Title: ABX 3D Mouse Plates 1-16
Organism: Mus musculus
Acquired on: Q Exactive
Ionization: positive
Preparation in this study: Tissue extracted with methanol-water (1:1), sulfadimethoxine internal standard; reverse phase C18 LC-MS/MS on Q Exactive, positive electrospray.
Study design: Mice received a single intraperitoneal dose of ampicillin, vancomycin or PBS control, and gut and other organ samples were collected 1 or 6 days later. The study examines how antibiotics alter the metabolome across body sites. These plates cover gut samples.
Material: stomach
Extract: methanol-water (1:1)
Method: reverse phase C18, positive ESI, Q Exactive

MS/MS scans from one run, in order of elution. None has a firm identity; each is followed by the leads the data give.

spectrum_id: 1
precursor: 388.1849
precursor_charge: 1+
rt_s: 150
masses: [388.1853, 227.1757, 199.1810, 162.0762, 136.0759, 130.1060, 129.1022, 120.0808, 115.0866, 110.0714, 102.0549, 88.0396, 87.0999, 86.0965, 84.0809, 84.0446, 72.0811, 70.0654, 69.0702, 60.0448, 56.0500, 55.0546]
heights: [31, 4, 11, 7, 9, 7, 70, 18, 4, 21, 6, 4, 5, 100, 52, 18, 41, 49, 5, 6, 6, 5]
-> Tentative composition C18H27N3NaO5+. This ion alone may not settle the call.
Assigned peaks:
  55.0546 C4H7+
  56.0500 C3H6N+
  60.0448 C2H6NO+
  69.0702 C5H9+
  70.0654 C4H8N+
  72.0811 C4H10N+
  84.0446 C4H6NO+
  84.0809 C5H10N+
  86.0965 C5H12N+
  102.0549 C4H8NO2+
  110.0714 C5H8N3+
  120.0808 C8H10N+
  129.1022 C6H13N2O+
  136.0759 C8H10NO+
  162.0762 C6H12NO4+
  199.1810 C11H23N2O+
  388.1853 C18H27N3NaO5+ (precursor)

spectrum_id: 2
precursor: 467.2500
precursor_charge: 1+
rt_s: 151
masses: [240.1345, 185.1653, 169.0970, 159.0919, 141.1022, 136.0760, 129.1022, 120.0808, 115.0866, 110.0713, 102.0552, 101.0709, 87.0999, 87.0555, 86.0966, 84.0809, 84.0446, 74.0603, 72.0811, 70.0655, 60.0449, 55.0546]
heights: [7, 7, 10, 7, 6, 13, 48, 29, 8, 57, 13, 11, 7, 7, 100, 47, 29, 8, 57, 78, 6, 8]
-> Tentative composition C22H35N4O7+.
Assigned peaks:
  55.0546 C4H7+
  60.0449 C2H6NO+
  70.0655 C4H8N+
  72.0811 C4H10N+
  74.0603 C3H8NO+
  84.0446 C4H6NO+
  84.0809 C5H10N+
  86.0966 C5H12N+
  87.0555 C3H7N2O+
  101.0709 C4H9N2O+
  102.0552 C4H8NO2+
  110.0713 C5H8N3+
  115.0866 C5H11N2O+
  120.0808 C8H10N+
  129.1022 C6H13N2O+
  136.0760 C8H10NO+
  141.1022 C7H13N2O+
  159.0919 C10H11N2+
  169.0970 C8H13N2O2+
  185.1653 C10H21N2O+
  240.1345 C11H18N3O3+

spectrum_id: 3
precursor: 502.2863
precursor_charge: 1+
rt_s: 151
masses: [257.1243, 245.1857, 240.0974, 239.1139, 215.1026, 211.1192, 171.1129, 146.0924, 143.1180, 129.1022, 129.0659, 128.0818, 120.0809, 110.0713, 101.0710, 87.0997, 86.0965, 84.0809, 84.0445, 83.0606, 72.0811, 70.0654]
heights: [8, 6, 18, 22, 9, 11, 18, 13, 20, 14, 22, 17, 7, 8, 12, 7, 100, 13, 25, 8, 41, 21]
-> Tentative composition C22H40N5O8+.
Assigned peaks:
  70.0654 C4H8N+
  72.0811 C4H10N+
  83.0606 C4H7N2+
  84.0445 C4H6NO+
  84.0809 C5H10N+
  86.0965 C5H12N+
  101.0710 C4H9N2O+
  110.0713 C5H8N3+
  120.0809 C8H10N+
  128.0818 C5H10N3O+
  129.0659 C5H9N2O2+
  129.1022 C6H13N2O+
  143.1180 C7H15N2O+
  146.0924 C5H12N3O2+
  171.1129 C8H15N2O2+
  211.1192 C9H15N4O2+
  215.1026 C9H15N2O4+
  239.1139 C10H15N4O3+
  240.0974 C10H14N3O4+
  245.1857 C12H25N2O3+
  257.1243 C10H17N4O4+

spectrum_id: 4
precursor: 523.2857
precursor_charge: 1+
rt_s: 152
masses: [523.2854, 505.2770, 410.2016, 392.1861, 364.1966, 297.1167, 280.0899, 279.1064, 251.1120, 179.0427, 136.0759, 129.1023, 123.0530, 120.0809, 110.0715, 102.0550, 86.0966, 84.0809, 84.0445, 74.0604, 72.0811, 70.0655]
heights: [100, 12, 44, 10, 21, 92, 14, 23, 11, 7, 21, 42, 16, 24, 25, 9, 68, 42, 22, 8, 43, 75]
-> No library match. No formula scored well. Neutral losses: H2O to 505.2770. By mass alone: 136.0759 C8H10NO+, 129.1023 C6H13N2O+, 120.0809 C8H10N+, 110.0715 C5H8N3+, 102.0550 C4H8NO2+, 86.0966 C5H12N+, 84.0809 C5H10N+, 84.0445 C4H6NO+, 74.0604 C3H8NO+, 72.0811 C4H10N+, 70.0655 C4H8N+. Commonly read as 136.0759 (tyrosine immonium), 120.0809 (phenylalanine immonium), 110.0715 (histidine immonium), though other structures fit.

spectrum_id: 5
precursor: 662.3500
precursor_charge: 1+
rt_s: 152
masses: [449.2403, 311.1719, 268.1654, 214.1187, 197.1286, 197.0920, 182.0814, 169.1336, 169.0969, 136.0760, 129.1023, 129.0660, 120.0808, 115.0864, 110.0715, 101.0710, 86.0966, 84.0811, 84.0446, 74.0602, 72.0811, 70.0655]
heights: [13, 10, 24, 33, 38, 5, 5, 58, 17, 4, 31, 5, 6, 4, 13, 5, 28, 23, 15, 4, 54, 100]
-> Tentative composition C31H48N7O9+.
Assigned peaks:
  70.0655 C4H8N+
  72.0811 C4H10N+
  84.0446 C4H6NO+
  84.0811 C5H10N+
  86.0966 C5H12N+
  101.0710 C4H9N2O+
  110.0715 C5H8N3+
  115.0864 C5H11N2O+
  120.0808 C8H10N+
  129.0660 C5H9N2O2+
  129.1023 C6H13N2O+
  136.0760 C8H10NO+
  169.0969 C8H13N2O2+
  169.1336 C9H17N2O+
  182.0814 C9H12NO3+
  197.0920 C9H13N2O3+
  197.1286 C10H17N2O2+
  214.1187 C9H16N3O3+
  268.1654 C13H22N3O3+
  311.1719 C14H23N4O4+
  449.2403 C22H33N4O6+

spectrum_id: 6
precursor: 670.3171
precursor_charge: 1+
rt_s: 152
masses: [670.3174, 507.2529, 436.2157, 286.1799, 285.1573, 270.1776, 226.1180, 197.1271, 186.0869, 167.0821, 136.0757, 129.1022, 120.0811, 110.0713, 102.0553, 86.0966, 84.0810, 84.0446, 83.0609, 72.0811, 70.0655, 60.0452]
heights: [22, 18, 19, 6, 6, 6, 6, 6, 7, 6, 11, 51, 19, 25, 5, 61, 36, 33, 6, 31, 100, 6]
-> Ion C30H45N7NaO9+, likely [M+Na]+ of C30H45N7O9; structure open. This ion alone may not settle the call.
Assigned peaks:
  60.0452 C2H6NO+
  70.0655 C4H8N+
  72.0811 C4H10N+
  83.0609 C4H7N2+
  84.0446 C4H6NO+
  84.0810 C5H10N+
  86.0966 C5H12N+
  102.0553 C4H8NO2+
  110.0713 C5H8N3+
  120.0811 C8H10N+
  129.1022 C6H13N2O+
  136.0757 C8H10NO+
  167.0821 C8H11N2O2+
  186.0869 C7H12N3O3+
  226.1180 C10H16N3O3+
  270.1776 C8H24N5O5+
  285.1573 C15H22N2NaO2+
  286.1799 C18H24NO2+
  507.2529 C21H36N6NaO7+
  670.3174 C30H45N7NaO9+ (precursor)

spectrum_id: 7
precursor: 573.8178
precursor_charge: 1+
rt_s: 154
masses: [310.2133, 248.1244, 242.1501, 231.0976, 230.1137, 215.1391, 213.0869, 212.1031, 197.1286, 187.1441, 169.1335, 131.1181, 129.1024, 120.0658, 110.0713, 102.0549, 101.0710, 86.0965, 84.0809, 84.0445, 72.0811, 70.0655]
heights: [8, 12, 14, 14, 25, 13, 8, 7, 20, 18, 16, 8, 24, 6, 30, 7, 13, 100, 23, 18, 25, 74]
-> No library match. No formula scored well. By mass alone: 169.1335 C9H17N2O+, 131.1181 C6H15N2O+, 129.1024 C6H13N2O+, 120.0658 C4H10NO3+, 110.0713 C5H8N3+, 102.0549 C4H8NO2+, 101.0710 C4H9N2O+, 86.0965 C5H12N+, 84.0809 C5H10N+, 84.0445 C4H6NO+, 72.0811 C4H10N+, 70.0655 C4H8N+. Commonly read as 110.0713 (histidine immonium), 86.0965 (leucine or isoleucine immonium), 84.0809 (lysine or pipecolate immonium), though other structures fit.

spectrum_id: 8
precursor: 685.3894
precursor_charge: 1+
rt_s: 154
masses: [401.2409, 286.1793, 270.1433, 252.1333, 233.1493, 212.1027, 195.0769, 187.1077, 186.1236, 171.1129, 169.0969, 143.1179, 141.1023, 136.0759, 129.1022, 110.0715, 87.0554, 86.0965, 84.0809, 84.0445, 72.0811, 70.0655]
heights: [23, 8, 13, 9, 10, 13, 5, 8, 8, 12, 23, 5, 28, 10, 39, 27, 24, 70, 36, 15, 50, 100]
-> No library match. No formula scored well. By mass alone: 171.1129 C8H15N2O2+, 169.0969 C8H13N2O2+, 143.1179 C7H15N2O+, 141.1023 C7H13N2O+, 136.0759 C8H10NO+, 129.1022 C6H13N2O+, 110.0715 C5H8N3+, 87.0554 C3H7N2O+, 86.0965 C5H12N+, 84.0809 C5H10N+, 84.0445 C4H6NO+, 72.0811 C4H10N+, 70.0655 C4H8N+. Commonly read as 110.0715 (histidine immonium), 86.0965 (leucine or isoleucine immonium), 84.0809 (lysine or pipecolate immonium), though other structures fit.

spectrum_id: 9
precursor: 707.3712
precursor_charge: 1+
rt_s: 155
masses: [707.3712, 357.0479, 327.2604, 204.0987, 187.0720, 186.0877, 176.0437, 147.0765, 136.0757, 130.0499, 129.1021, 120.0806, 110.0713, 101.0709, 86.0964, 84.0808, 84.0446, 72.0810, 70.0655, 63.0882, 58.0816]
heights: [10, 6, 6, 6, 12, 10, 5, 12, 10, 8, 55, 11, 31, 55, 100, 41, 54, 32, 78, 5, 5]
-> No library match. No formula scored well. By mass alone: 147.0765 C5H11N2O3+, 136.0757 C8H10NO+, 130.0499 C5H8NO3+, 129.1021 C6H13N2O+, 120.0806 C8H10N+, 110.0713 C5H8N3+, 101.0709 C4H9N2O+, 86.0964 C5H12N+, 84.0808 C5H10N+, 84.0446 C4H6NO+, 72.0810 C4H10N+, 70.0655 C4H8N+. Commonly read as 110.0713 (histidine immonium), 86.0964 (leucine or isoleucine immonium), 84.0808 (lysine or pipecolate immonium), though other structures fit.

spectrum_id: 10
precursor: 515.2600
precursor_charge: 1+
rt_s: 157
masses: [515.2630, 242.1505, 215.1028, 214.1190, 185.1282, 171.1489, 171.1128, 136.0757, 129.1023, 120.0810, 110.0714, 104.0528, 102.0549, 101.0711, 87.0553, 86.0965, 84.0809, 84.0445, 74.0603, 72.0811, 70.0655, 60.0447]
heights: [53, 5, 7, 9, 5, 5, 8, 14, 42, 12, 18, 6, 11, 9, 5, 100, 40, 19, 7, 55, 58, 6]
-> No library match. Ranked ion formulas (unconfirmed): C24H39N2O10+ (score 0.18, explains 88%). By mass alone: 171.1128 C8H15N2O2+, 136.0757 C8H10NO+, 129.1023 C6H13N2O+, 120.0810 C8H10N+, 110.0714 C5H8N3+, 102.0549 C4H8NO2+, 101.0711 C4H9N2O+, 86.0965 C5H12N+, 84.0809 C5H10N+, 84.0445 C4H6NO+, 74.0603 C3H8NO+, 72.0811 C4H10N+, 70.0655 C4H8N+, 60.0447 C2H6NO+. Commonly read as 110.0714 (histidine immonium), 86.0965 (leucine or isoleucine immonium), 84.0809 (lysine or pipecolate immonium), though other structures fit.

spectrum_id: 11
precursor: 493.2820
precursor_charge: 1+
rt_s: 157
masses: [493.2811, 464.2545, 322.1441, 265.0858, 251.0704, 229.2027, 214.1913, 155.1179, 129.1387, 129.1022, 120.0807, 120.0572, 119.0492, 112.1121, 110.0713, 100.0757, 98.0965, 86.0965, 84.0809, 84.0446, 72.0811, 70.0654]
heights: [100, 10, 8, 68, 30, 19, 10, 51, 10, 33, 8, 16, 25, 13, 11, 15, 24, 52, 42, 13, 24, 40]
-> Tentative composition C28H37N4O4+.
Possible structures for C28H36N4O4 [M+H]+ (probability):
  0.21 O=C1C2c3cc(ccc3OC2c2ccc(O)cc2)C2CC(O)=NCCCN1CCCCNCCCN2
  0.79 not listed
Assigned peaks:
  70.0654 C4H8N+
  72.0811 C4H10N+
  84.0446 C4H6NO+
  84.0809 C5H10N+
  86.0965 C5H12N+
  98.0965 C6H12N+
  100.0757 C5H10NO+
  110.0713 C5H8N3+
  112.1121 C7H14N+
  119.0492 C8H7O+
  120.0572 C8H8O+•
  120.0807 C8H10N+
  129.1022 C6H13N2O+
  129.1387 C7H17N2+
  155.1179 C8H15N2O+
  214.1913 C11H24N3O+
  229.2027 C11H25N4O+
  251.0704 C16H11O3+
  265.0858 C17H13O3+
  322.1441 C20H20NO3+
  464.2545 C27H34N3O4+
  493.2811 C28H37N4O4+ (precursor)

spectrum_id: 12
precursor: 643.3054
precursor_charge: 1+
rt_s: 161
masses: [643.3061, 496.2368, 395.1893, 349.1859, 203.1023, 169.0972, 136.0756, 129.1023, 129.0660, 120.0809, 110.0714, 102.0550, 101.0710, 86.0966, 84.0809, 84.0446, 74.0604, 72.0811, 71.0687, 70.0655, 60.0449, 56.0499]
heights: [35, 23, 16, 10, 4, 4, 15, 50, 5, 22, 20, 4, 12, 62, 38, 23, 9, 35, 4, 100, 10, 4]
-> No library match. No formula scored well. By mass alone: 136.0756 C8H10NO+, 129.1023 C6H13N2O+, 120.0809 C8H10N+, 110.0714 C5H8N3+, 101.0710 C4H9N2O+, 86.0966 C5H12N+, 84.0809 C5H10N+, 84.0446 C4H6NO+, 74.0604 C3H8NO+, 72.0811 C4H10N+, 70.0655 C4H8N+, 60.0449 C2H6NO+. Commonly read as 120.0809 (phenylalanine immonium), 110.0714 (histidine immonium), 86.0966 (leucine or isoleucine immonium), though other structures fit.

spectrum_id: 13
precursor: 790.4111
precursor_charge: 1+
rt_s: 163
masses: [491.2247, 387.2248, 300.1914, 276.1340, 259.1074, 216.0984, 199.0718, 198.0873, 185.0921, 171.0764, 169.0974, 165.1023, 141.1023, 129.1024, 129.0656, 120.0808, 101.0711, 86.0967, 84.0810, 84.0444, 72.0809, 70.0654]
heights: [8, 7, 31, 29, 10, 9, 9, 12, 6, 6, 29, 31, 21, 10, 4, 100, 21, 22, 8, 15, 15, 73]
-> Tentative composition C36H56N9O11+.
Possible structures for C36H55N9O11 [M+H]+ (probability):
  0.11 CC(C)CC(NC(=O)C(C)NC(=O)C1CCCN1C(=O)C(CO)NC(=O)C(CCC(N)=O)NC(=O)C(CCC(N)=O)NC(=O)C(N)Cc1ccccc1)C(=O)O (in silico)
  0.89 not listed
Assigned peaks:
  70.0654 C4H8N+
  72.0809 C4H10N+
  84.0444 C4H6NO+
  84.0810 C5H10N+
  86.0967 C5H12N+
  101.0711 C4H9N2O+
  120.0808 C8H10N+
  129.0656 C5H9N2O2+
  129.1024 C6H13N2O+
  141.1023 C7H13N2O+
  165.1023 C9H13N2O+
  169.0974 C8H13N2O2+
  171.0764 C7H11N2O3+
  185.0921 C8H13N2O3+
  198.0873 C8H12N3O3+
  259.1074 C14H15N2O3+
  276.1340 C14H18N3O3+
  300.1914 C14H26N3O4+

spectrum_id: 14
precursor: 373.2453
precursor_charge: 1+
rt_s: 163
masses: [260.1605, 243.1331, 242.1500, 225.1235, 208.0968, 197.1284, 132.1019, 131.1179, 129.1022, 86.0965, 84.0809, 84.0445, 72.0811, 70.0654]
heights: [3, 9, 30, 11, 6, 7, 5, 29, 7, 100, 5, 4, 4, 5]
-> Tentatively Gln-Leu-Ile, CCC(C)C(NC(=O)C(CC(C)C)NC(=O)C(N)CCC(N)=O)C(=O)O or a related isomer (C17H32N4O5, [M+H]+).
Assigned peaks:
  70.0654 C4H8N+
  84.0809 C5H10N+
  86.0965 C5H12N+
  129.1022 C6H13N2O+
  131.1179 C6H15N2O+
  132.1019 C6H14NO2+
  197.1284 C10H17N2O2+
  225.1235 C11H17N2O3+
  242.1500 C11H20N3O3+
  243.1331 C11H19N2O4+

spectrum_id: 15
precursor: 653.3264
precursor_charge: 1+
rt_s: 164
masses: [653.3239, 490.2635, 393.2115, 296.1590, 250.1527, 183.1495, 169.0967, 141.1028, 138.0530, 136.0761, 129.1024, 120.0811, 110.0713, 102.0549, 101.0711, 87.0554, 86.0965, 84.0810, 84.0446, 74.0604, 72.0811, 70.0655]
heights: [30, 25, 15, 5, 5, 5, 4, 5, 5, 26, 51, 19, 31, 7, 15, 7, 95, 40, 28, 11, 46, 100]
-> Tentative composition C28H45N8O10+. This ion alone may not settle the call.
Assigned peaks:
  70.0655 C4H8N+
  72.0811 C4H10N+
  74.0604 C3H8NO+
  84.0446 C4H6NO+
  84.0810 C5H10N+
  86.0965 C5H12N+
  87.0554 C3H7N2O+
  101.0711 C4H9N2O+
  102.0549 C4H8NO2+
  110.0713 C5H8N3+
  120.0811 C8H10N+
  129.1024 C6H13N2O+
  136.0761 C8H10NO+
  141.1028 C7H13N2O+
  169.0967 C8H13N2O2+
  183.1495 C10H19N2O+
  393.2115 C18H33O9+
  653.3239 C28H45N8O10+ (precursor)

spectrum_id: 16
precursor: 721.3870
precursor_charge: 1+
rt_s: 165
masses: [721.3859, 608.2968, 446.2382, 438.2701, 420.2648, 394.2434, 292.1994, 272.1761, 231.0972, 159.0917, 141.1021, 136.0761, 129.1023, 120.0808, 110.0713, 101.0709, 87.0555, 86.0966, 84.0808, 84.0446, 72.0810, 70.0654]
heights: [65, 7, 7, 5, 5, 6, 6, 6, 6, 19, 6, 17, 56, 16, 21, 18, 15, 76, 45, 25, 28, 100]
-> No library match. No formula scored well. By mass alone: 159.0917 C10H11N2+, 141.1021 C7H13N2O+, 136.0761 C8H10NO+, 129.1023 C6H13N2O+, 120.0808 C8H10N+, 110.0713 C5H8N3+, 101.0709 C4H9N2O+, 87.0555 C3H7N2O+, 86.0966 C5H12N+, 84.0808 C5H10N+, 84.0446 C4H6NO+, 72.0810 C4H10N+, 70.0654 C4H8N+. Commonly read as 159.0917 (tryptophan immonium), 136.0761 (tyrosine immonium), 120.0808 (phenylalanine immonium), though other structures fit.

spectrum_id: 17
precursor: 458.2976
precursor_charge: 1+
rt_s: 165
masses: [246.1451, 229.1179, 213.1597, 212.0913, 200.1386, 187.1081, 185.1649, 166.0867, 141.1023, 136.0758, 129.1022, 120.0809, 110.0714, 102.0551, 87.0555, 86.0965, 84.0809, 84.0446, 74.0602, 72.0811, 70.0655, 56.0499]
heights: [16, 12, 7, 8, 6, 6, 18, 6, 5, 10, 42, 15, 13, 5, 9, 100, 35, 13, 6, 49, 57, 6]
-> Ion C21H40N5O6+, likely [M+H]+ of C21H39N5O6; structure open.
Assigned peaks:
  56.0499 C3H6N+
  70.0655 C4H8N+
  72.0811 C4H10N+
  74.0602 C3H8NO+
  84.0446 C4H6NO+
  84.0809 C5H10N+
  86.0965 C5H12N+
  87.0555 C3H7N2O+
  102.0551 C4H8NO2+
  110.0714 C5H8N3+
  120.0809 C8H10N+
  129.1022 C6H13N2O+
  136.0758 C8H10NO+
  141.1023 C7H13N2O+
  166.0867 C9H12NO2+
  185.1649 C10H21N2O+
  187.1081 C8H15N2O3+
  200.1386 C9H18N3O2+
  212.0913 C10H14NO4+
  213.1597 C11H21N2O2+
  229.1179 C10H17N2O4+
  246.1451 C10H20N3O4+

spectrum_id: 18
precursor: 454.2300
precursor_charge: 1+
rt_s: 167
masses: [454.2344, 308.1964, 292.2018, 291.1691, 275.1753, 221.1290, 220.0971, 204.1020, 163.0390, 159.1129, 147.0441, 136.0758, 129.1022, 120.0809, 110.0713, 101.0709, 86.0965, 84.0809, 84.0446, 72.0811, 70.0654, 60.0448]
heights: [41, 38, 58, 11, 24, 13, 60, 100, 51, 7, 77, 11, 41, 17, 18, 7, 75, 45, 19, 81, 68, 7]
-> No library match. Ranked ion formulas (unconfirmed): C20H32N5O7+ (score 0.17, explains 100%). By mass alone: 159.1129 C7H15N2O2+, 136.0758 C8H10NO+, 129.1022 C6H13N2O+, 120.0809 C8H10N+, 110.0713 C5H8N3+, 101.0709 C4H9N2O+, 86.0965 C5H12N+, 84.0809 C5H10N+, 84.0446 C4H6NO+, 72.0811 C4H10N+, 70.0654 C4H8N+, 60.0448 C2H6NO+. Commonly read as 120.0809 (phenylalanine immonium), 110.0713 (histidine immonium), 86.0965 (leucine or isoleucine immonium), though other structures fit.

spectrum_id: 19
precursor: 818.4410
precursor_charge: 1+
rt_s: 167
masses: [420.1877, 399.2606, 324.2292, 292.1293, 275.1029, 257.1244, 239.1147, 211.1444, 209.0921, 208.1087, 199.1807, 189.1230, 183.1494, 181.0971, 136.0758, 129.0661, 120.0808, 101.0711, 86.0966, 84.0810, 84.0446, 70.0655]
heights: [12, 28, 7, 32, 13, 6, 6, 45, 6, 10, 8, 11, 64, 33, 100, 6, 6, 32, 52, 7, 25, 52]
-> Tentative composition C38H60N9O11+.
Assigned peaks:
  70.0655 C4H8N+
  84.0446 C4H6NO+
  84.0810 C5H10N+
  86.0966 C5H12N+
  101.0711 C4H9N2O+
  120.0808 C8H10N+
  129.0661 C5H9N2O2+
  136.0758 C8H10NO+
  181.0971 C9H13N2O2+
  183.1494 C10H19N2O+
  189.1230 C8H17N2O3+
  199.1807 C11H23N2O+
  208.1087 C10H14N3O2+
  209.0921 C10H13N2O3+
  211.1444 C11H19N2O2+
  239.1147 C10H15N4O3+
  257.1244 C10H17N4O4+

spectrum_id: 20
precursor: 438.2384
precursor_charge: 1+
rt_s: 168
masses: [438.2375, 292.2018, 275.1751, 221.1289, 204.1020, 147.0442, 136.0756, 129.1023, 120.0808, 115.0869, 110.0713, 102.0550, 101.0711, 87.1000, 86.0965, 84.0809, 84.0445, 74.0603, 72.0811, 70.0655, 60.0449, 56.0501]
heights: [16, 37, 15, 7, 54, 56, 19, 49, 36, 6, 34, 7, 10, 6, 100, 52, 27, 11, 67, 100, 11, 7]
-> [M+H]+ of C25H31N3O4; best candidate, uncertain: Dicoumaroyl Spermidine, O=C(C=Cc1ccc(O)cc1)NCCCCNCCCNC(=O)C=Cc1ccc(O)cc1.
Possible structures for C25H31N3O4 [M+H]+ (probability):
  0.65 Dicoumaroyl Spermidine, O=C(C=Cc1ccc(O)cc1)NCCCCNCCCNC(=O)C=Cc1ccc(O)cc1
  0.05 O=C1CC(c2ccc(O)cc2)NCCCN(C(=O)C=Cc2ccc(O)cc2)CCCCN1
  0.03 NCCCNCCCCN(C(=O)C=Cc1ccc(O)cc1)C(=O)C=Cc1ccc(O)cc1
  0.27 not listed
Assigned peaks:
  56.0501 C3H6N+
  60.0449 C2H6NO+
  70.0655 C4H8N+
  72.0811 C4H10N+
  74.0603 C3H8NO+
  84.0445 C4H6NO+
  84.0809 C5H10N+
  86.0965 C5H12N+
  101.0711 C4H9N2O+
  102.0550 C4H8NO2+
  110.0713 C5H8N3+
  115.0869 C5H11N2O+
  120.0808 C8H10N+
  129.1023 C6H13N2O+
  136.0756 C8H10NO+
  147.0442 C9H7O2+
  204.1020 C12H14NO2+
  221.1289 C12H17N2O2+
  275.1751 C16H23N2O2+
  292.2018 C16H26N3O2+
  438.2375 C25H32N3O4+ (precursor)

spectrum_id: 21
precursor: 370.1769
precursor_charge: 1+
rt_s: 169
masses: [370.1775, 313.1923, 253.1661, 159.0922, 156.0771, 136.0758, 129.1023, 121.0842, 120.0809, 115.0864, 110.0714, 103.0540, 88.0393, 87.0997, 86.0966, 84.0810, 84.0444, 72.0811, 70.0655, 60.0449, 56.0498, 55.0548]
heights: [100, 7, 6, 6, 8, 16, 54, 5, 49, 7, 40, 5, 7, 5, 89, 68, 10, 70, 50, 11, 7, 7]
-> Tentative composition C20H24N3O4+. This ion alone may not settle the call.
Assigned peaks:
  55.0548 C4H7+
  56.0498 C3H6N+
  60.0449 C2H6NO+
  70.0655 C4H8N+
  72.0811 C4H10N+
  84.0444 C4H6NO+
  84.0810 C5H10N+
  86.0966 C5H12N+
  88.0393 C3H6NO2+
  103.0540 C8H7+
  110.0714 C5H8N3+
  115.0864 C5H11N2O+
  120.0809 C8H10N+
  129.1023 C6H13N2O+
  136.0758 C8H10NO+
  156.0771 C6H10N3O2+
  159.0922 C10H11N2+
  370.1775 C20H24N3O4+ (precursor)

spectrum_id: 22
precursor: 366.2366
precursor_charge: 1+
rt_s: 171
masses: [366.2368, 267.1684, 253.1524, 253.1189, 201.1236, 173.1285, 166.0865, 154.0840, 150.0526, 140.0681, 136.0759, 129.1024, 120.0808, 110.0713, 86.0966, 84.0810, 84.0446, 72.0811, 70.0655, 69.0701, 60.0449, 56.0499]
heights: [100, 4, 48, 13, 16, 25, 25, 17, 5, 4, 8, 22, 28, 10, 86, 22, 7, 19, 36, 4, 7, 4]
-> Ion C17H33N3NaO4+, likely [M+Na]+ of C17H33N3O4; structure open.
Assigned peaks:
  56.0499 C3H6N+
  60.0449 C2H6NO+
  69.0701 C5H9+
  70.0655 C4H8N+
  72.0811 C4H10N+
  84.0446 C4H6NO+
  84.0810 C5H10N+
  86.0966 C5H12N+
  110.0713 C5H8N3+
  120.0808 C8H10N+
  129.1024 C6H13N2O+
  136.0759 C8H10NO+
  140.0681 C5H11NNaO2+
  150.0526 C6H9NNaO2+
  154.0840 C6H13NNaO2+
  166.0865 C9H12NO2+
  173.1285 C8H17N2O2+
  201.1236 C9H17N2O3+
  253.1524 C11H22N2NaO3+
  267.1684 C12H24N2NaO3+
  366.2368 C17H33N3NaO4+ (precursor)
